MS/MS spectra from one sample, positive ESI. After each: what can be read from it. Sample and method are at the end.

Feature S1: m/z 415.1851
146.063[14] 160.079[19] 164.017[12] 183.100[28][C10H15O3+] 188.070[100][C11H10NO2+]
191.066[14][C6H11N2O5+] 205.100[57][C16H13+] 215.104[12][C9H15N2O4+] 216.050[14][C8H10NO6+] 231.096[15][C9H15N2O5+]
239.120[12][C15H15N2O+] 254.016[12] 254.101[15][C12H16NO5+] 257.137[17][C13H21O5+] 277.293[13]
287.068[14] 317.058[12] 354.196[14]
-> Best ion formula, uncertain: C22H27N2O6+. This scan alone may not settle the call. Confidence 0.63. Retention time: 1.1 min.

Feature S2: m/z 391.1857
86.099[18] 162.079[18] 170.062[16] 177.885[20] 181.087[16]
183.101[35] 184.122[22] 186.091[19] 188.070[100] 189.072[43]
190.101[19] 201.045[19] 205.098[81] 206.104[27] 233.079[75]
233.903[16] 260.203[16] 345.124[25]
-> Ranked ion formulas (unconfirmed): C20H27N2O6+ (score 0.10, explains 80%). Retention time: 1.2 min.

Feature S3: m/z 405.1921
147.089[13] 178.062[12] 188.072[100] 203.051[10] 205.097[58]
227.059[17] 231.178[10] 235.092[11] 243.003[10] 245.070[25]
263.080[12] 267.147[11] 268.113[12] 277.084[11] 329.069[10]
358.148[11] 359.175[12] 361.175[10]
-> No annotation. Retention time: 1.3 min.

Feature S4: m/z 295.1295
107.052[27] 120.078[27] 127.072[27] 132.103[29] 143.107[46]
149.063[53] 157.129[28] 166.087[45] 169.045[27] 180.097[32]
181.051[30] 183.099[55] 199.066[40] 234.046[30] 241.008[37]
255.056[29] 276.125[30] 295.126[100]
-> Best ion formula, uncertain: C14H19N2O5+. Retention time: 1.4 min.

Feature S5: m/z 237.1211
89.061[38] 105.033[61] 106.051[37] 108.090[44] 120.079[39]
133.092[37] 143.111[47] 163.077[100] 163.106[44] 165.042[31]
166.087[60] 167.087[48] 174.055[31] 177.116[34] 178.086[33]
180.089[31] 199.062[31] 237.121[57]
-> By mass alone: 89.061 C4H9O2+. Retention time: 1.4 min.

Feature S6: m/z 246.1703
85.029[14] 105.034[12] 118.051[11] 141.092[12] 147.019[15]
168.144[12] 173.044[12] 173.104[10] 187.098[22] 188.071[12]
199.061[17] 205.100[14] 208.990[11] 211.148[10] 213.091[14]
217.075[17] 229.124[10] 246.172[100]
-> Best ion formula, uncertain: C12H24NO4+. Retention time: 1.5 min.

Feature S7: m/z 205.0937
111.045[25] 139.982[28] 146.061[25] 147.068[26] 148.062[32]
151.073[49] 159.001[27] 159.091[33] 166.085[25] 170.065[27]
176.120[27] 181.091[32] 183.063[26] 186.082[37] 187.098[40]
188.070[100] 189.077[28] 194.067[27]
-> Not annotated. Retention time: 1.9 min.

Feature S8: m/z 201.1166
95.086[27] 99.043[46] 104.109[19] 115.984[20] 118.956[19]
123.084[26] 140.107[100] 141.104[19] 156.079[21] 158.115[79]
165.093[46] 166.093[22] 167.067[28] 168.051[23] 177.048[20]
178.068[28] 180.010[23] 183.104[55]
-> By mass alone: 95.086 C7H11+. Retention time: 2.1 min.

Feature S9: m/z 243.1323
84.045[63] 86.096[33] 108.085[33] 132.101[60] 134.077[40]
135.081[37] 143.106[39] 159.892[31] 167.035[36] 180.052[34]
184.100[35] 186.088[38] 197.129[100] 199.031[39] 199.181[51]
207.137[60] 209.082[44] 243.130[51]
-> Ranked ion formulas (unconfirmed): C11H19N2O4+ (score 0.49, explains 47%). By mass alone: 86.096 C5H12N+. Retention time: 2.2 min.

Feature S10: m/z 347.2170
125.096[7][C8H13O+] 150.116[6] 163.089[6] 164.077[6] 170.154[100][C10H20NO+]
171.155[6] 181.086[7][C10H13O3+] 214.180[55][C12H24NO2+] 215.183[15] 237.107[6][C8H17N2O6+]
245.073[6] 268.183[6] 275.214[6] 286.189[7] 304.201[14]
311.221[7] 340.212[6] 347.216[10][precursor]
-> Best ion formula, uncertain: C16H31N2O6+. Confidence 0.57. Retention time: 3.2 min.
Ranked candidates for C16H30N2O6 [M+H]+: CCCCCCCC(=O)NCCN(CCOCC(=O)O)CC(=O)O: 0.41; none of these: 0.59

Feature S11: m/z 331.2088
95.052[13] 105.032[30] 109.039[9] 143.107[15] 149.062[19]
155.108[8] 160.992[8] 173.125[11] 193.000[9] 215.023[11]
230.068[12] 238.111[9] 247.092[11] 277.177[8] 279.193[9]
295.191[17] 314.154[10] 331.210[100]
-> Losses from the precursor: 3 H2O to 277.177. By mass alone: 155.108 C9H15O2+. Retention time: 3.4 min.

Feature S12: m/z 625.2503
107.050[8][C7H7O+] 131.086[8][C10H11+] 145.047[7] 155.071[9][C8H11O3+] 163.060[6][C6H11O5+]
181.050[100][C9H9O4+] 182.053[10] 188.114[7] 265.145[45][C15H21O4+] 266.145[9]
281.156[7][C19H21O2+] 283.155[7][C15H23O5+] 285.067[6] 299.161[6] 343.105[23][C15H19O9+]
344.108[12] 449.154[7] 450.154[6]
-> Best ion formula, uncertain: C30H41O14+. Confidence 0.80. Retention time: 3.4 min.
Ranked candidates for C30H40O14 [M+H]+: COc1cc(C(=O)OCC2OC(OC3CC4(C)COC(C)(C3)C4(O)C=CC(C)=CC(=O)O)C(O)C(O)C2O)cc(OC)c1O: 0.37; none of these: 0.63

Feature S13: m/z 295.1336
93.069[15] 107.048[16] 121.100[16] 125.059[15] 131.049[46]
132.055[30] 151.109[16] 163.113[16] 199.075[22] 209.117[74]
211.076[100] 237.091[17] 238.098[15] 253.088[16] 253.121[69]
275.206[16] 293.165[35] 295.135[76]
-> Best ion formula, uncertain: C19H19O3+. Retention time: 3.9 min.

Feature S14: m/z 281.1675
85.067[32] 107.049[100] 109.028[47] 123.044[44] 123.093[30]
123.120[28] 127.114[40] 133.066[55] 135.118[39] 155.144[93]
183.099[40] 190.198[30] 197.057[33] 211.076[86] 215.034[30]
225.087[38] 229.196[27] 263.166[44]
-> By mass alone: 135.118 C10H15+, 123.093 C7H11N2+. Retention time: 4.6 min.

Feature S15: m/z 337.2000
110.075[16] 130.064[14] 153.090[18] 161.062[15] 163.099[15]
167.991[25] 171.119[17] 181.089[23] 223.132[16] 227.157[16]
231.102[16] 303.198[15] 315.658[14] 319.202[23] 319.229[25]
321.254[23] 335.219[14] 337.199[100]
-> Best ion formula, uncertain: C17H30NaO5+. This ion alone may not settle the call. Some main peaks are unassigned, so the spectrum may be mixed. Retention time: 4.9 min.

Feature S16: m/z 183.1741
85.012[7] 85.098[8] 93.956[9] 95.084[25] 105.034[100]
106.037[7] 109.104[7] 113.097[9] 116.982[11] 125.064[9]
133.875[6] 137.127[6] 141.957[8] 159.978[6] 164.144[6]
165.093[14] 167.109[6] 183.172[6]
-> Best ion formula, uncertain: C12H23O+. This scan alone may not settle the call. Retention time: 5.1 min.

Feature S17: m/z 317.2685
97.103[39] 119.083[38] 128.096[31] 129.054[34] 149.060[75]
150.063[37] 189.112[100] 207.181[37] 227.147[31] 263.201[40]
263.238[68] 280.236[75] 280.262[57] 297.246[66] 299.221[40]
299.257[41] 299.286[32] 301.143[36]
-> Best ion formula, uncertain: C18H37O4+. Some main peaks are unassigned, so the spectrum may be mixed. Retention time: 5.1 min.

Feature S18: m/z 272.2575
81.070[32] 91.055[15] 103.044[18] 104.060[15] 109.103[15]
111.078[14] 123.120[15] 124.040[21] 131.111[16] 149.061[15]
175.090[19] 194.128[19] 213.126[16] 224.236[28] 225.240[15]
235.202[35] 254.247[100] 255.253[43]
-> Best ion formula, uncertain: C16H34NO2+. Some main peaks are unassigned, so the spectrum may be mixed. Retention time: 5.3 min.

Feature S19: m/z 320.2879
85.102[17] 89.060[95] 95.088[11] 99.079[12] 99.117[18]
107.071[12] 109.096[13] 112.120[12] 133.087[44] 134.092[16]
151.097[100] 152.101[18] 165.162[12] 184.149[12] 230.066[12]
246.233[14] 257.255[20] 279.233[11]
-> By mass alone: 99.117 C7H15+, 89.060 C4H9O2+, 85.102 C6H13+. Retention time: 5.8 min.

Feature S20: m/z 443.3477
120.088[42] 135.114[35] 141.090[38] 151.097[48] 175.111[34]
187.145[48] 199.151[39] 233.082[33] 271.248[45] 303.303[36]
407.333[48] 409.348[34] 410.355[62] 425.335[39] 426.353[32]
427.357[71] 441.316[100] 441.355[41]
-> Losses from the precursor: H2O to 425.335. Retention time: 7.4 min.

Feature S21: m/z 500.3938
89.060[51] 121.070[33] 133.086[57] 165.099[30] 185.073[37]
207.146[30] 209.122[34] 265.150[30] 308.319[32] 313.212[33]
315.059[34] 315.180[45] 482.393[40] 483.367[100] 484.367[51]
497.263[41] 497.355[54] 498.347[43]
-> Best ion formula, uncertain: C28H54NO6+. The call may need more than this one scan. Retention time: 7.4 min.

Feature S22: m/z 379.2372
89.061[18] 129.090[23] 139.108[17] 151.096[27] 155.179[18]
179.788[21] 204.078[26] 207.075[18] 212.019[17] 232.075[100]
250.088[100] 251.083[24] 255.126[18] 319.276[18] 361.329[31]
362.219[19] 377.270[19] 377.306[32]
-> Likely Octocrylene, CCCCC(CC)COC(=O)C(C#N)=C(c1ccccc1)c1ccccc1 or a close isomer (C24H27NO2, [M+NH4]+). Some main peaks are unassigned, so the spectrum may be mixed. Retention time: 7.5 min.

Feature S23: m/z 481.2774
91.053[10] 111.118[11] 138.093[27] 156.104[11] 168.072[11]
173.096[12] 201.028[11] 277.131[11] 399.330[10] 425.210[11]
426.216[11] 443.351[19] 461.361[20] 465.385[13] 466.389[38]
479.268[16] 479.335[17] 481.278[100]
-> By mass alone: 111.118 C8H15+. Retention time: 7.6 min.

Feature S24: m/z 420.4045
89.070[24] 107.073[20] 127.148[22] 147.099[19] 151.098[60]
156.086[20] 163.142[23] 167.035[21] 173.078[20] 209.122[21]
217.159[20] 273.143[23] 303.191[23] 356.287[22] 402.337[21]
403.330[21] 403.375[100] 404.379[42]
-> Losses from the precursor: NH3 to 403.375. By mass alone: 127.148 C9H19+, 89.070 C3H9N2O+. Retention time: 8.8 min.

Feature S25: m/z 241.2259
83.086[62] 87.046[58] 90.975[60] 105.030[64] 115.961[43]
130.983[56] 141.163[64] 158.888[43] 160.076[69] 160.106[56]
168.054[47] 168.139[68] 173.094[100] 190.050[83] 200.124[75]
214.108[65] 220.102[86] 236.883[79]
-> By mass alone: 141.163 C10H21+, 83.086 C6H11+. Retention time: 10.0 min.

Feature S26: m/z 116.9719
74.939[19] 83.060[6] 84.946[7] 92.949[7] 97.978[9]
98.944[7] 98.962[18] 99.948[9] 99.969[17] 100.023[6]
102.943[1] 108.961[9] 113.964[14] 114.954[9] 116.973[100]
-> Best ion formula, uncertain: C2H3ClNaO2+. Retention time: 10.0 min.

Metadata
Sample origin: Homo sapiens
Acquired on: maXis (Bruker Daltonics maXis series)
Preparation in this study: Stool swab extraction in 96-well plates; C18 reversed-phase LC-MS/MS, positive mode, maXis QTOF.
Material: human stool
Title: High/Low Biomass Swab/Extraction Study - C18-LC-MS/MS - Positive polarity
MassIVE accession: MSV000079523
